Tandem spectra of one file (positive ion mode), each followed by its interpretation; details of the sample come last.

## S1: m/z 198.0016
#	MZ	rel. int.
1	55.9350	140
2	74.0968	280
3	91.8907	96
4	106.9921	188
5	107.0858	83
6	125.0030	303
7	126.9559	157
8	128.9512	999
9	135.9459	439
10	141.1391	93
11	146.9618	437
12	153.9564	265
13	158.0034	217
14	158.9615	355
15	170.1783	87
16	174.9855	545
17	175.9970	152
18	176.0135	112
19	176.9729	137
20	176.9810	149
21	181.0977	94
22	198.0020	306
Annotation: No confident formula. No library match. Retention time: 0.6 min.

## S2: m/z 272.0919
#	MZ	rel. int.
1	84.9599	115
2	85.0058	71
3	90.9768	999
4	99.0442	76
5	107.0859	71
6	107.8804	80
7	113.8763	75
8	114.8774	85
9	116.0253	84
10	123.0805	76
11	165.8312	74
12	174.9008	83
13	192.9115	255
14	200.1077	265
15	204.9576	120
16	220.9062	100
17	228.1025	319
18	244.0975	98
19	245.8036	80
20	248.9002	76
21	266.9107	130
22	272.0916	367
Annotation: Losses from the precursor: CO2 to 228.1025. Small ions: 123.0805 C8H11O+, 107.0859 C8H11+, 99.0442 C5H7O2+. No confident formula. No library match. Retention time: 4.8 min.

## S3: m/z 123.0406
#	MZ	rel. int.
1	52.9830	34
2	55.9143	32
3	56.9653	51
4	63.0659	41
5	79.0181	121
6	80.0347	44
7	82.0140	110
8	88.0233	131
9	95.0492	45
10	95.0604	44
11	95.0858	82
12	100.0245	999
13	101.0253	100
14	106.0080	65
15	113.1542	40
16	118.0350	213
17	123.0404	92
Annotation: Likely magnesium adduct ion: MgC4H7N2O+. (p = 0.60). Retention time: 0.5 min.

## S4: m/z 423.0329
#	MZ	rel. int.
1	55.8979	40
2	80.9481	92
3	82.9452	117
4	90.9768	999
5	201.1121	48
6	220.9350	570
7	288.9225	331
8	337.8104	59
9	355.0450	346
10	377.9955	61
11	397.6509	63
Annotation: Likely inorganic or metal-containing ion. (p = 0.80). Retention time: 4.5 min.

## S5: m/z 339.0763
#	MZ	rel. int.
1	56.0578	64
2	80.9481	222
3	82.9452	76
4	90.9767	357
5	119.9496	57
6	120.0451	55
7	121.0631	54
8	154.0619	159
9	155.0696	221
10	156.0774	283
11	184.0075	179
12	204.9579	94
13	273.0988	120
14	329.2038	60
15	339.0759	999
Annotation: Ion C13H15N4O5S+, likely [M+H]+ of C13H14N4O5S; structure open. (p = 0.98). Retention time: 4.3 min.
Structure candidates for C13H14N4O5S [M+H]+, most likely first: COc1cc(NS(=O)(=O)c2ccc(NC=O)cc2)nc(OC)n1, p=48%; COc1cc(OC)nc(NS(=O)(=O)c2ccc(NC=O)cc2)n1 (in silico), p=7%; other, p=45%
Peak assignments: 120.0451: C7H6NO+; 121.0631: C6H7N3+•; 154.0619: C6H8N3O2+; 155.0696: C6H9N3O2+•; 156.0774: C6H10N3O2+; 184.0075: C7H6NO3S+; 273.0988: C13H13N4O3+; 339.0759: precursor

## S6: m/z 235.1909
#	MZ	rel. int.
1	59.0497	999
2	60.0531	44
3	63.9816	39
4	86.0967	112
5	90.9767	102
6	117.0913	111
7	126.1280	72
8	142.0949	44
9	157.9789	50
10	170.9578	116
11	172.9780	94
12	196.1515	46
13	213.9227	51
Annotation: Small ions: 126.1280 C8H16N+, 117.0913 C6H13O2+, 86.0967 C5H12N+, 59.0497 C3H7O+. No confident formula. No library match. Retention time: 4.6 min.

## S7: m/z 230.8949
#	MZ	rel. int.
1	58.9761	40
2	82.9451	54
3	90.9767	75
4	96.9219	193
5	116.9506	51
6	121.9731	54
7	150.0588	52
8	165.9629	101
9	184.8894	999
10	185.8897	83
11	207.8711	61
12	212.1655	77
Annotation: Likely inorganic or metal-containing ion. (p = 0.80). Retention time: 7.4 min.

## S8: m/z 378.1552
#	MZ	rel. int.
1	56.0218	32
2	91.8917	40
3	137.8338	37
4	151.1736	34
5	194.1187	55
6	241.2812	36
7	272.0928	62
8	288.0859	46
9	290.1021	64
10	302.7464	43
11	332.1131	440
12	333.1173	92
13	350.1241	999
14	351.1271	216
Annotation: Ion formula probably C19H24NO7+. (p = 0.75). Retention time: 4.0 min.
Peak assignments: 194.1187: C11H16NO2+; 272.0928: C15H14NO4+; 290.1021: C15H16NO5+; 332.1131: C17H18NO6+; 350.1241: C17H20NO7+

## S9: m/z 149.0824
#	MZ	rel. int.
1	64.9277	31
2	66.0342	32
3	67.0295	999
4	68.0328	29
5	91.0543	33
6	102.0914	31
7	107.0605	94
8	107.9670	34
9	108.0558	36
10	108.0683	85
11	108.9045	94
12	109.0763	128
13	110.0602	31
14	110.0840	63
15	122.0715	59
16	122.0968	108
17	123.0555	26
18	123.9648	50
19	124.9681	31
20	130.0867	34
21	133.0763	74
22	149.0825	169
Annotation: Ion C7H9N4+, likely [M+H]+ of C7H8N4; structure open. (p = 0.90). Retention time: 9.6 min.
Structure candidates for C7H8N4 [M+H]+, most likely first: (2,6-dimethylpyrimidin-4-yl)cyanamide, Cc1cc(NC#N)nc(C)n1, p=39%; (4,6-Dimethylpyrimidin-2-yl)cyanamide, Cc1cc(C)nc(NC#N)n1, p=28%; 5,7-dimethyl-[1,2,4]triazolo[1,5-a]pyrimidine, Cc1cc(C)n2ncnc2n1, p=6%; other, p=27%
Peak assignments: 67.0295: C3H3N2+; 107.0605: C6H7N2+; 109.0763: C6H9N2+; 122.0715: C6H8N3+; 149.0825: precursor

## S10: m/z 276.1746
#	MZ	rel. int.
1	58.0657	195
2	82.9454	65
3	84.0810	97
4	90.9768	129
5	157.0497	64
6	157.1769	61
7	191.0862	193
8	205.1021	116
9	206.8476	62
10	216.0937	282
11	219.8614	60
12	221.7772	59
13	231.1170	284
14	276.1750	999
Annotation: [M+H]+ of C20H21N; best candidate, uncertain: cyclobenzaprine, CN(C)CCC=C1c2ccccc2C=Cc2ccccc21. Class: Dibenzocycloheptenes. (p = 0.65). Retention time: 4.5 min.
Structure candidates, most likely first: cyclobenzaprine, CN(C)CCC=C1c2ccccc2C=Cc2ccccc21 as [M+H]+, p=65%; CN(C)CCC=C1C=c2ccccc2=Cc2ccccc21 as [M+H]+, p=11%; E-10-Hydroxyamitriptyline, CN(C)CCC=C1c2ccccc2CC(O)c2ccccc21 as [M+H-H2O]+, p=6%; other, p=18%
Peak assignments: 58.0657: C3H8N+; 84.0810: C5H10N+; 191.0862: C15H11+; 205.1021: C16H13+; 216.0937: C17H12+•; 231.1170: C18H15+; 276.1750: precursor

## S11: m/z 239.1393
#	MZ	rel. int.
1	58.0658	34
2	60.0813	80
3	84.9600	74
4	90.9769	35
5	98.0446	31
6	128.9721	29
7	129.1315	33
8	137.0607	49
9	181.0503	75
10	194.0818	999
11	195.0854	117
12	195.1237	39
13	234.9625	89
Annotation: Ion formula probably C12H19N2O3+. This ion alone may not settle the call. (p = 0.85). Retention time: 2.0 min.
Peak assignments: 60.0813: C3H10N+; 137.0607: C8H9O2+; 194.0818: C10H12NO3+

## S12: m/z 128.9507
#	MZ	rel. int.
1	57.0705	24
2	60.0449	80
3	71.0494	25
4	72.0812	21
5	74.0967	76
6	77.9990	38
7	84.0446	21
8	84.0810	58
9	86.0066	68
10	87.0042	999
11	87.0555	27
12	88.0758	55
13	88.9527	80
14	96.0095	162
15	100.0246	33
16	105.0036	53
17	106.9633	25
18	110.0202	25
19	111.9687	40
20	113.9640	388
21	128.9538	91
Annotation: No confident formula. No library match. Retention time: 5.4 min.

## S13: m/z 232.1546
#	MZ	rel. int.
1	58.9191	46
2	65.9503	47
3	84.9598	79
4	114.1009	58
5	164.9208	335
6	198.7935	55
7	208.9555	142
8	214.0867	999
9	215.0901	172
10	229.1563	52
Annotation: Ion formula probably C11H22NO4+. Much of the strong signal is not assigned to this ion. Retention time: 2.8 min.

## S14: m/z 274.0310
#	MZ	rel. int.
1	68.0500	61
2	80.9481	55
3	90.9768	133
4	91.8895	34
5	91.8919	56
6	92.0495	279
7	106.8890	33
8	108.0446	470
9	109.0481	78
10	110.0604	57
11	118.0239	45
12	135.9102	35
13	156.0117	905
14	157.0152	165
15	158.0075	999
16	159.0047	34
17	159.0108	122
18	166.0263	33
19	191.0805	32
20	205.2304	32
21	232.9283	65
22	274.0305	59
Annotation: Small ions: 108.0446 C6H6NO+, 92.0495 C6H6N+, 68.0500 C4H6N+. No confident formula. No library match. Retention time: 3.6 min.

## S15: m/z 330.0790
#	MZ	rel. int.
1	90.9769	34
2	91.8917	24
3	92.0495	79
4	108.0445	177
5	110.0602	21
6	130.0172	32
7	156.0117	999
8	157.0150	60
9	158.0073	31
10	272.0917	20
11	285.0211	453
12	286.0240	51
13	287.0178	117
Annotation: Losses from the precursor: C2H7N to 285.0211. Small ions: 108.0445 C6H6NO+, 92.0495 C6H6N+. No confident formula. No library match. Retention time: 3.9 min.

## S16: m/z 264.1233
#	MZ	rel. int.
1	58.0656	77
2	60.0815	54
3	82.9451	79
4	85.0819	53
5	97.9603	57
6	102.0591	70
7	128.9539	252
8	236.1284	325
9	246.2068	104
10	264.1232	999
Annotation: Losses from the precursor: CO to 236.1284. Small ions: 60.0815 C3H10N+, 58.0656 C3H8N+. No confident formula. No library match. Retention time: 3.0 min.

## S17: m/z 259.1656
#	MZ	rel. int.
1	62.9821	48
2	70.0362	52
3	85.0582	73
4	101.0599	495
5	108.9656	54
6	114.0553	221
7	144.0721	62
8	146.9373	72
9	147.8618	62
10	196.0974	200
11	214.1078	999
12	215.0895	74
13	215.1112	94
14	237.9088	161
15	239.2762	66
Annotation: Ion formula probably C12H23N2O4+. This ion alone may not settle the call. (p = 0.61). Retention time: 1.7 min.
Peak assignments: 101.0599: C5H9O2+; 114.0553: C5H8NO2+; 196.0974: C10H14NO3+; 214.1078: C10H16NO4+

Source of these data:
Instrument: Q Exactive
Sample: run type: pooled QC
Study: Nicotine Feeding Response Metabolomics
